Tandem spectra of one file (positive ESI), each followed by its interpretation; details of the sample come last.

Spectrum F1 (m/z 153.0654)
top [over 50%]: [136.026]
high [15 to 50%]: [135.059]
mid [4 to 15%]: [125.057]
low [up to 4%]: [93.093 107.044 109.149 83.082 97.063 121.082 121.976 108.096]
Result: Best ion formula, uncertain: C7H9N2O2+. A better scan would help confirm this. Elutes at 7.8 min.

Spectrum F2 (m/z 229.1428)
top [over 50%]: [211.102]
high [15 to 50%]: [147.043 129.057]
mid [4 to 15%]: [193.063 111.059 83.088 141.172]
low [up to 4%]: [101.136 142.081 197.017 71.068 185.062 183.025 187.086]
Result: Best ion formula, uncertain: C12H21O4+. A better scan would help confirm this. Much of the strong signal is not assigned to this ion. Elutes at 7.8 min.

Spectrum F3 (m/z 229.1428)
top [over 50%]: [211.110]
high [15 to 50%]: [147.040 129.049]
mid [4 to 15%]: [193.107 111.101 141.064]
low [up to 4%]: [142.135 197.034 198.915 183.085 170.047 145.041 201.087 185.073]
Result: Best ion formula, uncertain: C12H21O4+. A better scan would help confirm this. Much of the strong signal is not assigned to this ion. Elutes at 7.8 min.

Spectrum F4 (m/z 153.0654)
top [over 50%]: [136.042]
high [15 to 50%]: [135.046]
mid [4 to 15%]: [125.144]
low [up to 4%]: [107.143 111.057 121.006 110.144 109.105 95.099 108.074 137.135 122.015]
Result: Best ion formula, uncertain: C7H9N2O2+. A better scan would help confirm this. Elutes at 7.8 min.

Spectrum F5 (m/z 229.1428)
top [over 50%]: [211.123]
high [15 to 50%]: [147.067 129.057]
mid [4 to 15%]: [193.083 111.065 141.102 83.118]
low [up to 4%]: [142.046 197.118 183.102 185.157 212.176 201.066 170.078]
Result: Best ion formula, uncertain: C12H21O4+. A better scan would help confirm this. Much of the strong signal is not assigned to this ion. Elutes at 7.7 min.

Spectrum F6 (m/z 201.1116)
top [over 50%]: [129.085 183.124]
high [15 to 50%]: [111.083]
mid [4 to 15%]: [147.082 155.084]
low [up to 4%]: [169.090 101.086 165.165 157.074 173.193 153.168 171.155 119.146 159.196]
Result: Best ion formula, uncertain: C10H17O4+. A better scan would help confirm this. Much of the strong signal is not assigned to this ion. Elutes at 7.7 min.

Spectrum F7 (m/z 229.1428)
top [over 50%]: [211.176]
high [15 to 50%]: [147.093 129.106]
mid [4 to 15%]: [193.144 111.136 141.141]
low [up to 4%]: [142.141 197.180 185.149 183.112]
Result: Best ion formula, uncertain: C12H21O4+. A better scan would help confirm this. Much of the strong signal is not assigned to this ion. Elutes at 7.8 min.

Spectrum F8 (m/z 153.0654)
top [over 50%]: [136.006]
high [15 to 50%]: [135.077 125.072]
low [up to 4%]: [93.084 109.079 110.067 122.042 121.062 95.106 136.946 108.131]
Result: Best ion formula, uncertain: C7H9N2O2+. A better scan would help confirm this. Much of the strong signal is not assigned to this ion. Elutes at 7.7 min.

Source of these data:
Sample origin: Homo sapiens
Instrument: LTQ Orbitrap Velos (Thermo Scientific)
Material: maternal plasma
Dataset: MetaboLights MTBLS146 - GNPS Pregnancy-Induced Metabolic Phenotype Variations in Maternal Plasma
Tags: Homo sapiens
